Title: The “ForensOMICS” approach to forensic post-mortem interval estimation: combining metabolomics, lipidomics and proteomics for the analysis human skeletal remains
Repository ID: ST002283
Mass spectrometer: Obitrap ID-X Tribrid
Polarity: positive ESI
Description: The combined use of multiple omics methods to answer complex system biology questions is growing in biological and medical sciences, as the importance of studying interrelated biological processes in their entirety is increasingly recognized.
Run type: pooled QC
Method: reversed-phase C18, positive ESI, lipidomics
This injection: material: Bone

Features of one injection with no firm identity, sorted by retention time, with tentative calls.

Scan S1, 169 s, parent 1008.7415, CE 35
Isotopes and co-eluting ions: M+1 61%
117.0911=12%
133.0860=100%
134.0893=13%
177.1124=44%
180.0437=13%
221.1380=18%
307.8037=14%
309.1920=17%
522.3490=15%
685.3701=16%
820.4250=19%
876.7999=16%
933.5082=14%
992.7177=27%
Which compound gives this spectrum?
Fragments with one fitting formula: 117.0911 C6H13O2+. No confident formula. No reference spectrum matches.

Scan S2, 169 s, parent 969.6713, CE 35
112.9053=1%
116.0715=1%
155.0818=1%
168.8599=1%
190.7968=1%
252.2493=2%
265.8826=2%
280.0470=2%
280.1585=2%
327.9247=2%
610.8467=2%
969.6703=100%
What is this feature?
The ion is C48H98NaO17+. This ion alone may not settle the call.

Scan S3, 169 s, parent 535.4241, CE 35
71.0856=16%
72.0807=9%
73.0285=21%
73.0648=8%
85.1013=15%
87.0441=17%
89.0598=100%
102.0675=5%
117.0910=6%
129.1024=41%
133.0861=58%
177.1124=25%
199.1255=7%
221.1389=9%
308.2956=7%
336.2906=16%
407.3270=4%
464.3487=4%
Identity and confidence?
Tentative composition C33H56N2NaO2+. This ion alone may not settle the call. The spectrum may be mixed.
Peak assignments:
m/z 71.0856 C5H11+
m/z 72.0807 C4H10N+
m/z 73.0285 C3H5O2+
m/z 73.0648 C4H9O+
m/z 85.1013 C6H13+
m/z 87.0441 C4H7O2+
m/z 117.0910 C6H13O2+
m/z 129.1024 C6H13N2O+
m/z 308.2956 C20H38NO+
m/z 336.2906 C21H38NO2+
m/z 464.3487 C29H47NNaO2+

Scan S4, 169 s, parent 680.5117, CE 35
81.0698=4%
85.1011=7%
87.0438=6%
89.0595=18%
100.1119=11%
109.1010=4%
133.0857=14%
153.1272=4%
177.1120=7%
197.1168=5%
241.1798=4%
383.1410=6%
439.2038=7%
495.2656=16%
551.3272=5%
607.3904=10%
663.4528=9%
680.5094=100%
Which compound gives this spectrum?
Fragments with one fitting formula: 109.1010 C8H13+, 100.1119 C6H14N+, 89.0595 C4H9O2+, 87.0438 C4H7O2+, 85.1011 C6H13+, 81.0698 C6H9+. Often a marker: 89.0595 (polyethylene glycol unit); isomers are possible. No confident formula. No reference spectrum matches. The spectrum may be mixed.

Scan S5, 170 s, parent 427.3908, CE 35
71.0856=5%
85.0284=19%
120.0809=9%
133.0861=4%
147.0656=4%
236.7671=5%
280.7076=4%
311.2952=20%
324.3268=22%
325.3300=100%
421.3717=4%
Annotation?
Tentative composition C25H51N2O3+. A better scan would help confirm this. Much of the strong signal is not assigned to this ion.

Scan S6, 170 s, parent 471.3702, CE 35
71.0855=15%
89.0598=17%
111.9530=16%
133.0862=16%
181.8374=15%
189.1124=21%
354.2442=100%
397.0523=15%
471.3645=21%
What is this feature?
Tentative composition C27H51O6+. A better scan would help confirm this. Much of the strong signal is not assigned to this ion.

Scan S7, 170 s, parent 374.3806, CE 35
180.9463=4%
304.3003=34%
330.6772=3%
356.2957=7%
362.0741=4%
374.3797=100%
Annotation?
The ion is C26H48N+. A better scan would help confirm this.
Peak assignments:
m/z 304.3003 C21H38N+
m/z 374.3797 C26H48N+ precursor
Ranked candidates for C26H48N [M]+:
3,5-dioctyl-1-pentylpyridin-1-ium, CCCCCCCCc1cc(CCCCCCCC)c[n+](CCCCC)c1, p=11%
3,4-dioctyl-1-pentylpyridin-1-ium, CCCCCCCCc1cc[n+](CCCCC)cc1CCCCCCCC, p=4%
4-hexadecyl-1-pentylpyridin-1-ium, CCCCCCCCCCCCCCCCc1cc[n+](CCCCC)cc1, p=3%
something else, p=82%

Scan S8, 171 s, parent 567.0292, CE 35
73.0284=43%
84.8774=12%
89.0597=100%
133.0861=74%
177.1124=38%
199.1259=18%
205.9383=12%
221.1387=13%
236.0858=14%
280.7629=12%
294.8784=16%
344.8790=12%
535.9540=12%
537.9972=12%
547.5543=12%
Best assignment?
Fragments with one fitting formula: 89.0597 C4H9O2+, 73.0284 C3H5O2+. Often a marker: 89.0597 (polyethylene glycol unit); isomers are possible. No confident formula. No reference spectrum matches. The spectrum may be mixed.
